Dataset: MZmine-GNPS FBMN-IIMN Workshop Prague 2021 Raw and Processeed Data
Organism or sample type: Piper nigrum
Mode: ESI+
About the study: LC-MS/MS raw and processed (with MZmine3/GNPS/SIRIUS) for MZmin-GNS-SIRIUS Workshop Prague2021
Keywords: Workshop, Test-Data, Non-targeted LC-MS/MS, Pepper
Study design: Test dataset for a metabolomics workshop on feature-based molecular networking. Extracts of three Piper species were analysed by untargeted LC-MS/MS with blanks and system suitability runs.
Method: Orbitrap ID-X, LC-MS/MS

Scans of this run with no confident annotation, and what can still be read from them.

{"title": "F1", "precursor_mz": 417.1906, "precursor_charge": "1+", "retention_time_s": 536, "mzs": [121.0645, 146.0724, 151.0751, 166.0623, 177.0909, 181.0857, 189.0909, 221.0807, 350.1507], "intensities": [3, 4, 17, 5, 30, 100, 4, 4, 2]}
[M+H]+ of C23H28O7; best candidate, uncertain: COc1ccc(CC2COC(=O)C2Cc2cc(OC)c(OC)c(OC)c2)cc1OC. Class: Furanoid lignans. Estimated probability 0.54.
Structure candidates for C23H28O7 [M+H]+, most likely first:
- COc1ccc(CC2COC(=O)C2Cc2cc(OC)c(OC)c(OC)c2)cc1OC (54%)
- other (46%)

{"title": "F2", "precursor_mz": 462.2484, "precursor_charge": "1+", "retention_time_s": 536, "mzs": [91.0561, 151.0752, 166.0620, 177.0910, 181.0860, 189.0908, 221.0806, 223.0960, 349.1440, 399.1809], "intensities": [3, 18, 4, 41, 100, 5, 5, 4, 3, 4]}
Best ion formula, uncertain: C25H36NO7+. Estimated probability 0.73.

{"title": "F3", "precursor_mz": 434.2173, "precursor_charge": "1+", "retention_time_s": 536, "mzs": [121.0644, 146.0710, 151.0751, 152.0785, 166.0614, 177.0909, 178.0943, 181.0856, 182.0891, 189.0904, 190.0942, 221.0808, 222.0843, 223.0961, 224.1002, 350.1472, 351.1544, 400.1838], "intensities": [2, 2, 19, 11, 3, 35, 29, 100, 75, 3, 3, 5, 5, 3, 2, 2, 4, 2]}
[M+NH4]+ of C23H28O7; best candidate, uncertain: COc1ccc(CC2COC(=O)C2Cc2cc(OC)c(OC)c(OC)c2)cc1OC. Class: Furanoid lignans. Estimated probability 0.69.
Structure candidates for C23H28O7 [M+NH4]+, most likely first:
- COc1ccc(CC2COC(=O)C2Cc2cc(OC)c(OC)c(OC)c2)cc1OC (69%)
- other (31%)
